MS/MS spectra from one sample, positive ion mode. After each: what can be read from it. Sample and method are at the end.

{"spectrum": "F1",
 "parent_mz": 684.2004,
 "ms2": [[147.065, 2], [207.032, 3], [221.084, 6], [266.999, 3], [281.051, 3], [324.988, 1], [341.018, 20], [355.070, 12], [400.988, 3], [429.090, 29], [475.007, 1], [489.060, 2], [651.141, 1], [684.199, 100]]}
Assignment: Likely siloxane background ion. Elutes at 8.0 min.

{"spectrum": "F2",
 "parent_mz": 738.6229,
 "ms2": [[311.261, 3], [313.270, 3], [439.342, 18, "C26H47O5+"], [453.363, 2], [465.357, 39, "C28H49O5+"], [467.372, 15, "C28H51O5+"], [479.375, 3, "C29H51O5+"], [493.389, 10, "C30H53O5+"], [523.475, 1], [549.488, 43, "C35H65O4+"], [563.508, 3], [577.518, 17, "C37H69O4+"], [721.596, 2], [738.619, 100, "C44H84NO7+ (precursor)"]]}
Assignment: Ion formula probably C44H84NO7+. Elutes at 8.0 min.

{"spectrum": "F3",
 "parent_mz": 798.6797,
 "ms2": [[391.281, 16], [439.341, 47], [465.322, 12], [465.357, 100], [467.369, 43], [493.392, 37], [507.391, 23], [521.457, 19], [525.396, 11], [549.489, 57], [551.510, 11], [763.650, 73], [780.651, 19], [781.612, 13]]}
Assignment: Ion formula C47H92NO8+; adduct and structure open. This scan alone may not settle the call. Elutes at 8.0 min.

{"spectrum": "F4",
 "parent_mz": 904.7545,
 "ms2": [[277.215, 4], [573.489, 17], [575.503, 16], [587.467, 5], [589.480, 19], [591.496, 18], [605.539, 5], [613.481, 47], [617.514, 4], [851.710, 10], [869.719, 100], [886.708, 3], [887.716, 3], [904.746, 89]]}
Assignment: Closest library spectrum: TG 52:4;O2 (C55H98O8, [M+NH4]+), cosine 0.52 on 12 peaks; too weak to name it. No confident formula. Losses from the precursor: H2O + NH3 to 869.719. Elutes at 8.0 min.

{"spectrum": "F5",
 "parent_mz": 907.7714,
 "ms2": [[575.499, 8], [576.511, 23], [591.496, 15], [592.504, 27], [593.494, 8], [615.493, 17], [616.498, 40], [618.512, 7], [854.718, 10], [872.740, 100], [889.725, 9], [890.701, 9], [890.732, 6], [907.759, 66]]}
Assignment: Ion formula probably C55H104NO8+. The selected precursor is its M+1 isotope peak. Elutes at 8.0 min.

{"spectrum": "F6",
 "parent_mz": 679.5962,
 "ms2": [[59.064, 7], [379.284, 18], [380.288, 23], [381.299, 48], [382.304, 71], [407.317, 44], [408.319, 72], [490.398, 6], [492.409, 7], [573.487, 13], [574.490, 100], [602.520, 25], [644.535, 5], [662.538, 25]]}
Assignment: Ion formula C41H79N2O5+; adduct and structure open. Another ion of the same compound would help confirm this. Elutes at 8.0 min.

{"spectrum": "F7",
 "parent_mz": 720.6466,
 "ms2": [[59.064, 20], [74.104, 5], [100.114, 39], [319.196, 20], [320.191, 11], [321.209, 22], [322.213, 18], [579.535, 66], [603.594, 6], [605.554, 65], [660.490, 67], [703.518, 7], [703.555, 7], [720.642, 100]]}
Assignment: Ion formula probably C45H86NO5+. This scan alone may not settle the call. Elutes at 8.0 min.

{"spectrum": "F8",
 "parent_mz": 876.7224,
 "ms2": [[547.470, 12, "C35H63O4+"], [549.482, 6], [559.432, 8], [561.450, 6, "C35H61O5+"], [577.514, 14], [585.448, 8], [587.473, 9], [601.516, 8, "C39H69O4+"], [603.540, 8], [613.482, 10], [717.556, 7, "C43H75NO7+•"], [841.686, 35, "C53H93O7+"], [859.700, 13, "C53H95O8+"], [876.711, 100]]}
Assignment: Ion formula probably C53H98NO8+. Elutes at 8.1 min.

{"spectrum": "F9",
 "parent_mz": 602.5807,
 "ms2": [[250.255, 4], [262.253, 39, "C18H32N+"], [280.263, 6, "C18H34NO+"], [314.279, 2], [327.288, 1], [328.296, 2], [340.358, 3, "C22H46NO+"], [567.524, 11], [572.573, 2, "C39H74NO+"], [584.574, 7, "C40H74NO+"], [602.583, 100, "C40H76NO2+ (precursor)"]]}
Assignment: A weak lead: Cer 40:2;O2, C40H77NO3, [M+H-H2O]+. Elutes at 8.1 min.

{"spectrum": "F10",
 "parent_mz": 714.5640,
 "ms2": [[285.242, 10, "C17H33O3+"], [313.275, 12, "C19H37O3+"], [451.383, 4], [491.409, 14, "C31H55O4+"], [523.471, 100, "C33H63O4+"], [541.475, 3], [679.583, 7], [697.597, 7]]}
Assignment: Ion formula probably C44H76NO6+. Elutes at 8.1 min.

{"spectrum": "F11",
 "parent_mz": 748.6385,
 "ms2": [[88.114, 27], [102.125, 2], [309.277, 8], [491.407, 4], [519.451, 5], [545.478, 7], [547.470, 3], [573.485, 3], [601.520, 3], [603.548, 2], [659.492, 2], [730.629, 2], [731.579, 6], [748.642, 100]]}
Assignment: Ion formula probably C46H86NO6+. This scan alone may not settle the call. Elutes at 8.1 min.

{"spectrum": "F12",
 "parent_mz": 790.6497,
 "ms2": [[491.373, 31, "C30H51O5+"], [493.388, 29, "C30H53O5+"], [517.392, 13], [519.395, 3], [545.419, 1, "C34H57O5+"], [549.490, 2, "C35H65O4+"], [575.502, 6, "C37H67O4+"], [601.515, 24, "C39H69O4+"], [603.522, 1], [604.547, 1, "C35H74NO6+"], [605.548, 24, "C39H73O4+"], [773.622, 7], [773.647, 3], [790.651, 100, "C48H88NO7+ (precursor)"]]}
Assignment: Ion formula probably C48H88NO7+. Elutes at 8.2 min.

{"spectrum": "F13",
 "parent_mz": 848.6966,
 "ms2": [[293.210, 5, "C18H29O3+"], [519.442, 11, "C33H59O4+"], [521.455, 15, "C33H61O4+"], [549.413, 7, "C33H57O6+"], [575.429, 17, "C35H59O6+"], [575.505, 7, "C37H67O4+"], [577.446, 8, "C35H61O6+"], [577.518, 4, "C37H69O4+"], [603.459, 12, "C37H63O6+"], [631.491, 8, "C39H67O6+"], [779.640, 6, "C47H87O8+"], [813.668, 11], [831.665, 8], [848.696, 100, "C51H94NO8+ (precursor)"]]}
Assignment: Ion formula probably C51H94NO8+. Elutes at 8.2 min.

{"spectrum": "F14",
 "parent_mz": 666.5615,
 "ms2": [[367.283, 4, "C22H39O4+"], [369.299, 25, "C22H41O4+"], [379.288, 2], [381.294, 4], [393.302, 13, "C24H41O4+"], [395.312, 3], [407.317, 27, "C25H43O4+"], [409.326, 3], [547.463, 3], [561.487, 30, "C36H65O4+"], [575.505, 5, "C37H67O4+"], [631.555, 12, "C40H73NO4+•"], [649.540, 4, "C40H73O6+"], [666.566, 100, "C40H76NO6+ (precursor)"]]}
Assignment: Ion formula probably C40H76NO6+. Elutes at 8.2 min.

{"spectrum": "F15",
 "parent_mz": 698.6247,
 "ms2": [[88.113, 44], [310.288, 2], [397.300, 2], [425.329, 2], [467.411, 1], [551.501, 6, "C35H67O4+"], [698.627, 100, "C42H84NO6+ (precursor)"]]}
Assignment: Ion formula probably C42H84NO6+. Elutes at 8.2 min.

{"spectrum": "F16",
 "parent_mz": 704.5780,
 "ms2": [[243.208, 1], [261.221, 3, "C18H29O+"], [265.255, 1], [355.282, 1, "C21H39O4+"], [405.300, 14, "C25H41O4+"], [407.314, 15, "C25H43O4+"], [409.332, 24, "C25H45O4+"], [431.317, 1, "C27H43O4+"], [433.327, 1], [519.430, 1], [599.500, 28, "C39H67O4+"], [669.560, 2], [687.550, 13], [704.582, 100, "C43H78NO6+ (precursor)"]]}
Assignment: Likely formula C43H74O6 ([M+NH4]+, ion C43H78NO6+). Class: Glycerolipids. Elutes at 8.3 min.

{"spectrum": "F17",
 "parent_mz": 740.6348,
 "ms2": [[467.373, 72, "C28H51O5+"], [517.428, 3], [549.490, 17, "C35H65O4+"], [550.491, 7], [551.501, 41, "C35H67O4+"], [740.637, 100, "C44H86NO7+ (precursor)"]]}
Assignment: Ion formula probably C44H86NO7+. Elutes at 8.3 min.

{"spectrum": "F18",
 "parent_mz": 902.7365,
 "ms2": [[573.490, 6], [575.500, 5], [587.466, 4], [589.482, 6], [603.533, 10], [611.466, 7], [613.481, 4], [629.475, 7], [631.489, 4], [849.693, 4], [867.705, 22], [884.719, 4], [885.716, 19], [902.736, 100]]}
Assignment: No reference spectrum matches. No confident formula. Losses from the precursor: NH3 to 885.716, H2O + NH3 to 867.705. Elutes at 8.3 min.

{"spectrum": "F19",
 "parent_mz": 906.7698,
 "ms2": [[575.503, 38, "C37H67O4+"], [577.520, 13, "C37H69O4+"], [589.482, 15, "C37H65O5+"], [591.501, 24, "C37H67O5+"], [593.512, 3, "C37H69O5+"], [615.498, 73], [617.514, 7, "C39H69O5+"], [853.725, 11, "C55H97O6+"], [871.681, 2], [871.733, 47, "C55H99O7+"], [889.742, 9], [906.769, 100, "C55H104NO8+ (precursor)"]]}
Assignment: Ion formula C55H104NO8+; adduct and structure open. Class: Glycerolipids. Elutes at 8.3 min.

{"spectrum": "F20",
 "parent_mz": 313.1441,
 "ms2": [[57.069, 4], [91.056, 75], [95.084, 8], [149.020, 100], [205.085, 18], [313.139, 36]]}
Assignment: Ion formula probably C19H21O4+. This scan alone may not settle the call. Elutes at 8.3 min.

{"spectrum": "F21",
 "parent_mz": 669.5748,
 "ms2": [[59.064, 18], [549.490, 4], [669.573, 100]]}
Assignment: Ion formula C39H77N2O6+; adduct and structure open. Another ion of the same compound would help confirm this. Elutes at 8.3 min.

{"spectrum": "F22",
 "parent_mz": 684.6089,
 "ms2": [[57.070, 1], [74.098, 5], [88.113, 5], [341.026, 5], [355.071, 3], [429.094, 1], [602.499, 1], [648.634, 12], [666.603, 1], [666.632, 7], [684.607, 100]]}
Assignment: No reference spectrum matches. No confident formula. Losses from the precursor: HCl to 648.634. Fragments with one fitting formula: 57.070 C4H9+. Elutes at 8.3 min.

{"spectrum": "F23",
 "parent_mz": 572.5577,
 "ms2": [[285.243, 10, "C17H33O3+"], [313.274, 65, "C19H37O3+"], [537.523, 100, "C35H69O3+"], [555.532, 50, "C35H71O4+"], [572.556, 8, "C35H74NO4+ (precursor)"]]}
Assignment: Ion formula probably C35H74NO4+. Elutes at 8.3 min.

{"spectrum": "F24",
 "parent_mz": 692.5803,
 "ms2": [[393.300, 3, "C24H41O4+"], [395.317, 14, "C24H43O4+"], [397.335, 5], [407.316, 18, "C25H43O4+"], [419.314, 4, "C26H43O4+"], [433.326, 3], [491.413, 3], [573.484, 5, "C37H65O4+"], [577.519, 7, "C37H69O4+"], [587.498, 19], [632.454, 3], [657.572, 4, "C42H75NO4+•"], [675.567, 15], [692.579, 100, "C42H78NO6+ (precursor)"]]}
Assignment: Ion formula C42H78NO6+; adduct and structure open. Class: Glycerolipids. Elutes at 8.3 min.

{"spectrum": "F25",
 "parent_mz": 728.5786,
 "ms2": [[293.236, 7, "C18H31NO2+•"], [313.272, 6, "C19H37O3+"], [337.266, 3], [383.316, 34, "C23H43O4+"], [455.314, 13, "C29H43O4+"], [523.477, 3], [537.465, 3, "C37H61O2+"], [537.496, 6], [551.504, 16, "C35H67O4+"], [623.501, 10, "C41H67O4+"], [660.509, 3], [693.452, 3], [711.559, 12, "C45H75O6+"], [728.579, 100, "C45H78NO6+ (precursor)"]]}
Assignment: Ion formula probably C45H78NO6+. Class: Glycerolipids. This scan alone may not settle the call. Elutes at 8.3 min.

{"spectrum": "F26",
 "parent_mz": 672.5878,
 "ms2": [[81.073, 4], [187.144, 5], [266.285, 9, "C18H36N+"], [293.226, 8, "C22H29+"], [311.234, 16], [329.258, 9], [385.272, 21], [387.288, 15, "C25H39O3+"], [389.306, 100, "C25H41O3+"], [415.323, 11, "C27H43O3+"], [636.461, 5], [637.551, 20], [654.620, 6], [655.565, 86, "C43H75O4+"]]}
Assignment: Ion formula probably C43H78NO4+. Elutes at 8.4 min.

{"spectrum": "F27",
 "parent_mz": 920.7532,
 "ms2": [[489.358, 4, "C30H49O5+"], [575.503, 18, "C37H67O4+"], [577.517, 4, "C37H69O4+"], [587.468, 3, "C37H63O5+"], [589.483, 8, "C37H65O5+"], [613.482, 13], [629.480, 4], [647.487, 3, "C39H67O7+"], [745.593, 16, "C46H81O7+"], [851.714, 3], [869.718, 12], [885.718, 5, "C55H97O8+"], [903.733, 3, "C55H99O9+"], [920.753, 100, "C55H102NO9+ (precursor)"]]}
Assignment: Ion formula probably C55H102NO9+. Elutes at 8.4 min.

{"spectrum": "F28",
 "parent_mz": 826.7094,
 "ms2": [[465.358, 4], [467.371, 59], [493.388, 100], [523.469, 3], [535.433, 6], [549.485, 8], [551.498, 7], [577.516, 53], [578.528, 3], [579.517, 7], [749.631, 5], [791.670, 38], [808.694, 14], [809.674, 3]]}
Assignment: Ion formula C49H96NO8+; adduct and structure open. This scan alone may not settle the call. Elutes at 8.4 min.

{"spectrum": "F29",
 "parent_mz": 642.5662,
 "ms2": [[339.291, 6, "C21H39O3+"], [340.293, 8], [341.298, 10], [342.310, 9], [343.311, 7], [355.283, 5, "C21H39O4+"], [369.300, 37, "C22H41O4+"], [383.314, 17, "C23H43O4+"], [397.330, 9, "C24H45O4+"], [509.459, 6], [537.487, 24, "C34H65O4+"], [607.556, 100], [625.323, 6], [642.566, 72, "C38H76NO6+ (precursor)"]]}
Assignment: Ion formula probably C38H76NO6+. Elutes at 8.5 min.

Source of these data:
Method: positive ion mode
Run type: pooled QC
Project: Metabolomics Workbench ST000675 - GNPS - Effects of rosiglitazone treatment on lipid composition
